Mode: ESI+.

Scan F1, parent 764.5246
164.0071 4.6, 184.0726 100.0 C5H15NO4P+, 185.0770 12.5, 282.2794 11.2 C18H36NO+, 300.2873 5.4 C18H38NO2+, 339.2857 8.4 C21H39O3+, 577.5222 13.2 C40H67NO+•, 578.5234 5.3, 582.5441 16.8, 583.5555 7.3, 600.5557 43.7, 601.5604 8.7, 623.5030 39.1 C41H67O4+ (C2H8NO4P lost), 624.5074 14.7, 625.5089 4.6, 627.5272 4.3, 628.5358 3.8, 760.5906 10.8, 761.5884 26.0, 762.5088 7.3, 762.6017 17.5, 764.5302 27.9
Assignment: Best ion formula, uncertain: C43H75NO8P+. RT 10.8 min.

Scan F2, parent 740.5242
95.0907 5.1, 121.0987 6.2, 184.0719 87.5 C5H15NO4P+, 263.2340 4.7 C18H31O+, 280.2665 4.4, 306.2734 8.2, 311.2547 6.2 C19H35O3+, 313.2753 8.9, 314.2765 5.4, 337.2696 5.8, 338.2737 4.8, 559.4866 4.9, 597.4937 18.4, 598.4867 11.5, 599.3979 5.8, 599.5040 100.0 C39H67O4+ (C2H8NO4P lost), 600.5038 49.5, 601.5083 13.1, 603.5414 13.3, 605.5511 5.5 C39H73O4+ (C2H2NO4P lost), 738.5275 30.9, 740.5253 41.2 precursor
Assignment: Composition C41H75NO8P+; not identified further. This scan alone may not settle the call. RT 10.9 min.

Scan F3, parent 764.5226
124.9993 5.1 C2H6O4P+, 184.0730 100.0 C5H15NO4P+, 185.0743 9.3, 186.0788 4.4, 264.2666 3.4, 282.2769 9.0 C18H36NO+, 339.2889 4.8 C21H39O3+, 564.5369 3.4, 577.5233 11.1 C40H67NO+•, 578.5167 5.4, 582.5461 14.9, 583.5505 4.5, 600.5553 33.6, 601.5608 16.8, 623.5032 23.9 C41H67O4+ (C2H8NO4P lost), 624.5073 12.3 C37H71NO4P+ (C6H4O4 lost), 627.5331 8.2 C41H71O4+ (C2H4NO4P lost), 760.5841 9.2, 761.5854 15.8, 762.5305 6.2, 762.5998 14.2, 764.5208 15.8 precursor
Assignment: Best ion formula, uncertain: C43H75NO8P+. RT 10.9 min.

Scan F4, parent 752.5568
124.9997 8.6 C2H6O4P+, 133.0990 12.1, 146.9791 32.5, 164.0058 8.1, 184.0378 11.9 C11H6NO2+, 184.0718 100.0 C5H15NO4P+, 185.0748 14.5, 203.1796 12.7 C15H23+, 361.2704 33.8 C23H37O3+, 363.2876 7.9 C23H39O3+, 392.2885 7.0 C20H43NO4P+, 548.4872 7.6, 569.4551 11.5, 577.5143 14.1 C37H69O4+ (C6H10NO3P lost), 578.5252 8.6, 607.5630 9.8 C39H75O4+ (C4H4NO3P lost), 609.4877 9.8 C40H65O4+ (C3H14NO3P lost), 611.5389 15.8 C41H71O3+ (C2H8NO4P lost), 693.4573 14.7, 694.4491 8.2, 749.5817 14.7, 750.5402 25.0
Assignment: Best ion formula, uncertain: C43H79NO7P+. RT 10.9 min.

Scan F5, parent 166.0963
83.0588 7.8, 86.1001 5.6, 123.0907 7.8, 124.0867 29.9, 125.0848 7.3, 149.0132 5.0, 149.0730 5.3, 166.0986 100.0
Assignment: Ranked ion formulas (unconfirmed): C8H12N3O+ (40% of fragment height). Top candidate: [M+H]+ of C8H11N3O. Assuming C8H12N3O+: peaks explained: 124.0867 C6H10N3+, 123.0907 C7H11N2+. Losses from the precursor: C2H2O to 124.0867, HNCO to 123.0907. RT 10.9 min.

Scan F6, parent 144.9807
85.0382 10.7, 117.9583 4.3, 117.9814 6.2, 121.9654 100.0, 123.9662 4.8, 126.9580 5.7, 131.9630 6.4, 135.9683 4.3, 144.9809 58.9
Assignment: Likely inorganic or metal-containing ion. This scan alone may not settle the call. RT 10.9 min.

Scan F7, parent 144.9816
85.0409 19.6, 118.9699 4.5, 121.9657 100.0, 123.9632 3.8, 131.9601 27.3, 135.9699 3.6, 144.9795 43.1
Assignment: Likely inorganic or metal-containing ion. RT 11.0 min.

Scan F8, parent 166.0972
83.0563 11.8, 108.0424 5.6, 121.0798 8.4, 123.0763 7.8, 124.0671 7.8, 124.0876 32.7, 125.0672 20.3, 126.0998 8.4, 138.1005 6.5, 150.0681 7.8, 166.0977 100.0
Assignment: Best ion formula, uncertain: C8H12N3O+. RT 11.2 min.

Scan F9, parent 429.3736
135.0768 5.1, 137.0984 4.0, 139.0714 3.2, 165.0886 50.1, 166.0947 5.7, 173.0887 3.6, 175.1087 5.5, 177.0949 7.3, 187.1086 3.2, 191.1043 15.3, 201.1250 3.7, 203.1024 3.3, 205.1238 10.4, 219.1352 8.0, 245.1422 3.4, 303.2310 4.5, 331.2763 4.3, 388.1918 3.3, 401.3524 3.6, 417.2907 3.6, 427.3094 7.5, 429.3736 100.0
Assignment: Composition C29H49O2+; not identified further. This scan alone may not settle the call. RT 11.2 min.

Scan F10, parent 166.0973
84.0438 7.8 C4H6NO+ (C4H6N2 lost), 110.0588 7.8 C6H8NO+ (C2H4N2 lost), 120.0818 7.0, 124.0869 55.0 C6H10N3+ (C2H2O lost), 125.0789 17.0, 126.0506 4.9, 138.0864 4.6, 142.9725 5.9, 148.0798 5.7, 148.1089 6.2, 150.1109 7.3, 166.0975 100.0 precursor
Assignment: Ion C8H12N3O+, likely [M+H]+ of C8H11N3O; structure open. This scan alone may not settle the call. RT 11.3 min.
Structure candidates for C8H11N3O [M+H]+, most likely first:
N-(4,6-dimethylpyrimidin-2-yl)acetamide, CC(=O)Nc1nc(C)cc(C)n1 0.28
N-(2,4-diaminophenyl)acetamide, CC(=O)Nc1ccc(N)cc1N 0.04
something else 0.68

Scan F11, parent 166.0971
84.0438 12.1 C4H6NO+ (C4H6N2 lost), 124.0871 55.4 C6H10N3+ (C2H2O lost), 125.0822 17.8, 126.0776 8.0, 149.0847 4.6, 166.0972 100.0 precursor
Assignment: Ion C8H12N3O+, likely [M+H]+ of C8H11N3O; structure open. RT 11.4 min.
Structure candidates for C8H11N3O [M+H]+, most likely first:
CC(=O)Nc1nc(N)ccc1C (in silico) 0.07
CC(=O)Nc1ccc(C)c(N)n1 (in silico) 0.03
something else 0.90

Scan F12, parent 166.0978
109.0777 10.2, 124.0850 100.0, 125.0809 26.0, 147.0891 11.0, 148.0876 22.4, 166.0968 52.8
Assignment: Best ion formula, uncertain: C8H12N3O+. This scan alone may not settle the call. Much of the strong signal is not assigned to this ion. RT 11.4 min.

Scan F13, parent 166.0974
124.0404 16.1, 124.0864 52.8 C6H10N3+ (C2H2O lost), 125.0851 6.5, 148.0882 13.3, 166.0974 100.0 precursor
Assignment: Ion C8H12N3O+, likely [M+H]+ of C8H11N3O; structure open. RT 11.4 min.
Structure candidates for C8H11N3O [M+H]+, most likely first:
CC(=O)Nc1ccc(C)c(N)n1 (in silico) 0.10
CC(=O)Nc1cc(C)cc(N)n1 (in silico) 0.04
CC(=O)Nc1nc(N)ccc1C (in silico) 0.03
something else 0.83

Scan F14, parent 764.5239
101.0711 4.1, 120.9658 4.5, 164.0081 12.2, 184.0729 100.0 C5H15NO4P+, 185.0777 9.0, 313.2678 5.2, 577.5229 10.1 C40H67NO+•, 578.5211 3.3, 599.5069 7.6, 621.4853 11.8, 622.4871 5.6, 623.4999 44.0 C41H67O4+ (C2H8NO4P lost), 624.5074 22.1 C37H71NO4P+ (C6H4O4 lost), 625.5138 8.7 C41H69O4+ (C2H6NO4P lost), 626.5256 4.5, 627.5391 3.1, 719.4683 5.8, 760.5889 6.7, 761.5857 18.1, 762.5066 40.4, 762.5987 13.9, 764.5209 44.3 precursor
Assignment: Best ion formula, uncertain: C43H75NO8P+. RT 11.4 min.

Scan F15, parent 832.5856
87.0456 3.4, 124.9980 8.0, 146.9814 10.5, 184.0725 100.0 C5H15NO4P+, 207.9990 6.4 C5H7NO6P+, 337.2758 3.5, 341.3045 4.2 C21H41O3+, 575.5066 27.5, 576.5046 9.0, 577.5115 3.5, 645.4818 3.9, 646.4944 3.4, 649.5133 9.3, 650.5225 6.0, 651.5342 31.7, 652.5449 10.5, 653.5590 4.2, 773.5117 11.3 C45H74O8P+ (C3H9N lost), 828.5392 9.5, 829.5639 8.4, 830.5593 7.3, 832.5864 52.3 precursor
Assignment: Likely the lipid PC 40:7 (C48H82NO8P, [M+H]+). RT 11.5 min.

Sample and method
Species: Mus musculus
MS platform: Bruker impact HD (Q-TOF)
Study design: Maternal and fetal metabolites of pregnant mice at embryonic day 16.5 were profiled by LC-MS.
Run details: time: embryonic day 16.5
Data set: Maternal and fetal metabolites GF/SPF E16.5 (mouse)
